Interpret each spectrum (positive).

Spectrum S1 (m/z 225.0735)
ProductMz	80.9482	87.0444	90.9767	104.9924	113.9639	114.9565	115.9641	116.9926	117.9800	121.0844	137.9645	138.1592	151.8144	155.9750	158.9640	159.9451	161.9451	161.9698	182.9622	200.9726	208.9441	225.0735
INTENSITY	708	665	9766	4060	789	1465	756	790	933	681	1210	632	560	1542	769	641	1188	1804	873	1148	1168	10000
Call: Tentative composition C9H14NaO5+. This ion alone may not settle the call. Some main peaks are unassigned, so the spectrum may be mixed. RT = 38 s

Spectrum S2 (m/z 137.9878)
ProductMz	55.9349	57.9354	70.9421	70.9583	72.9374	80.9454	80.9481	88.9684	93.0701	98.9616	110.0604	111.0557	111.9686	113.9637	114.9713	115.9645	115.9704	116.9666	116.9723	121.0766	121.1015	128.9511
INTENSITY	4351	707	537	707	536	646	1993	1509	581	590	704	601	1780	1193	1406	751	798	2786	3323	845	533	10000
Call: Reads as inorganic or metal-containing ion. Confidence 0.80. RT = 38 s

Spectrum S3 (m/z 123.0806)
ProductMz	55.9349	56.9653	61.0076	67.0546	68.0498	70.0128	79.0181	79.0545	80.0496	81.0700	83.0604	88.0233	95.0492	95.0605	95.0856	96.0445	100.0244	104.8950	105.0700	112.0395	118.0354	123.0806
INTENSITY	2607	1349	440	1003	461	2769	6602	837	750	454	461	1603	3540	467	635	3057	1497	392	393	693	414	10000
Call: Ion C8H11O+, likely [M+H]+ of C8H10O; structure open. RT = 38 s

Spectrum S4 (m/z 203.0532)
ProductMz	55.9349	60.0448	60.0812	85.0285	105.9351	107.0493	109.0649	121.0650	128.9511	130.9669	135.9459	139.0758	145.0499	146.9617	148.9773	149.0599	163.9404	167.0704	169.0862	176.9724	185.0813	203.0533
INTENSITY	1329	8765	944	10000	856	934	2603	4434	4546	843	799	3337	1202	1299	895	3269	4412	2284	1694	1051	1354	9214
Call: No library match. Formula: undetermined. Fragments with one fitting formula: 85.0285 C4H5O2+, 60.0448 C2H6NO+. Often a marker: 85.0285 (the acylcarnitine marker); isomers are possible. RT = 39 s

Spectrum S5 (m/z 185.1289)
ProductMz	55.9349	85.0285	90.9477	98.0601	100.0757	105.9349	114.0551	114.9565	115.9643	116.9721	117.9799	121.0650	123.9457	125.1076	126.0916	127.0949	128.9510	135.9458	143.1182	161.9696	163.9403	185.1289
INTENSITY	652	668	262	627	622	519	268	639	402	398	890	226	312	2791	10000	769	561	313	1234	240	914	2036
ann	-	C4H5O2+	-	C5H8NO+ (loss of C4H9NO)	C5H10NO+ (loss of C4H7NO)	-	-	-	-	-	-	-	-	C7H13N2+ (loss of C2H4O2)	C7H12NO+ (loss of C2H5NO)	-	-	-	C7H15N2O+ (loss of C2H2O)	-	-	precursor
Call: [M+H]+ of C9H16N2O2; best candidate, uncertain: N-[3-(2-oxopyrrolidin-1-yl)propyl]acetamide, CC(=O)NCCCN1CCCC1=O. Confidence 0.64. RT = 39 s.
Candidates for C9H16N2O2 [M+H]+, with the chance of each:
N-[3-(2-oxopyrrolidin-1-yl)propyl]acetamide, CC(=O)NCCCN1CCCC1=O: 0.64
other: 0.36

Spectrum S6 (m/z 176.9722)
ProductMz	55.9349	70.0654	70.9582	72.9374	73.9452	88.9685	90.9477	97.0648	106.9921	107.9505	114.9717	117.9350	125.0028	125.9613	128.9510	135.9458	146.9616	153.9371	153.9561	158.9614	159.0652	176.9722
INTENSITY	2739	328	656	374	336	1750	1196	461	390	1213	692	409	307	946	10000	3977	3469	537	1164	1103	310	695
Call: Reads as inorganic or metal-containing ion. Confidence 0.80. RT = 39 s

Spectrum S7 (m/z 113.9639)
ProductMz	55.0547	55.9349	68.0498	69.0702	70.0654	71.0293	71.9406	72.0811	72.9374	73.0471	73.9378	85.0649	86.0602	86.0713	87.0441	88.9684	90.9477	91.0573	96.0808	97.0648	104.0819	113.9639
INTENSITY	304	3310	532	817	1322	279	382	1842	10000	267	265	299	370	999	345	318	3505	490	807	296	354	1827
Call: Probably not a sample metabolite as such: iron adduct ion, FeC2H4NO+. Confidence 0.97. RT = 41 s

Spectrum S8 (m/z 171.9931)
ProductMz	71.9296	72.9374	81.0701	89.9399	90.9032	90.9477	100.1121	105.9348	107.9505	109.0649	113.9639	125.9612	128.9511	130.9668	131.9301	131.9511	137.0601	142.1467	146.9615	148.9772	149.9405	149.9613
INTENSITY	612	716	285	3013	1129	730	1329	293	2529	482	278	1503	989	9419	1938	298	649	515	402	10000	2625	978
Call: Reads as inorganic or metal-containing ion. Confidence 0.80. RT = 41 s

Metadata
Organism or sample type: Homo sapiens
Instrument: Q Exactive
Study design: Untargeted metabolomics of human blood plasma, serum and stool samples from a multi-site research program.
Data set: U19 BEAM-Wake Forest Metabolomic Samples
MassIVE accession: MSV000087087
